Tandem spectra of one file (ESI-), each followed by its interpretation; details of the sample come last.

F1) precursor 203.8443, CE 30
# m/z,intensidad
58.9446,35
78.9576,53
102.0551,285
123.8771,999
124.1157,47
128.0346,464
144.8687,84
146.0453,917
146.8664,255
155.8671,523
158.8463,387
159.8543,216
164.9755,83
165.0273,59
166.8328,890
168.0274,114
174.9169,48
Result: Likely inorganic or metal-containing ion. The spectrum may be mixed. Eluted at 68 s.

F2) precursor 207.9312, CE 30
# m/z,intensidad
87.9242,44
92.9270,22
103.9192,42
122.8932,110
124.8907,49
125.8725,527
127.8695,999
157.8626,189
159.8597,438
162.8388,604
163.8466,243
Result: Likely inorganic or metal-containing ion. A better scan would help confirm this. The spectrum may be mixed. Eluted at 71 s.

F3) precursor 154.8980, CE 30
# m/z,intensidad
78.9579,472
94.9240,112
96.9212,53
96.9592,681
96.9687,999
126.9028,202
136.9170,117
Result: Likely inorganic or metal-containing ion. The spectrum may be mixed. Eluted at 65 s.

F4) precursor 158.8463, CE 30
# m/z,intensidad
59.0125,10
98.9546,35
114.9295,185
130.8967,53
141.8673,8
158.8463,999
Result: Likely inorganic or metal-containing ion. Eluted at 60 s.

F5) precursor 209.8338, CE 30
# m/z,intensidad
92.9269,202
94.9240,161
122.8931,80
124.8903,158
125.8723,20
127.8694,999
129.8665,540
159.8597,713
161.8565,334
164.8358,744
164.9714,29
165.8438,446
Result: Likely inorganic or metal-containing ion. Eluted at 68 s.

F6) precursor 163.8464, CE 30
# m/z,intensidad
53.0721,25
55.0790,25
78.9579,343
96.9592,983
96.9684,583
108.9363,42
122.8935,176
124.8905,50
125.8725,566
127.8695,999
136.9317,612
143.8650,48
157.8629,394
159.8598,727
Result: Likely inorganic or metal-containing ion. Eluted at 66 s.

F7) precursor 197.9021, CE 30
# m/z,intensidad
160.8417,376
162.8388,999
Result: Likely inorganic or metal-containing ion. The spectrum may be mixed. Eluted at 69 s.

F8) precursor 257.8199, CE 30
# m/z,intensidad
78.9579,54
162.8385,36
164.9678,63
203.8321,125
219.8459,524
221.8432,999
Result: Likely inorganic or metal-containing ion. Eluted at 72 s.

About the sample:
Organism or sample type: Homo sapiens
MS platform: Thermo Q Exactive Orbitrap
Sample: strain: T24 bladder cancer cell line; time: 24 h; material: cultured cells; method: negative mode, reversed phase; treatment: Hypoxia plus glucose restriction; sample source: T24 cells
Study: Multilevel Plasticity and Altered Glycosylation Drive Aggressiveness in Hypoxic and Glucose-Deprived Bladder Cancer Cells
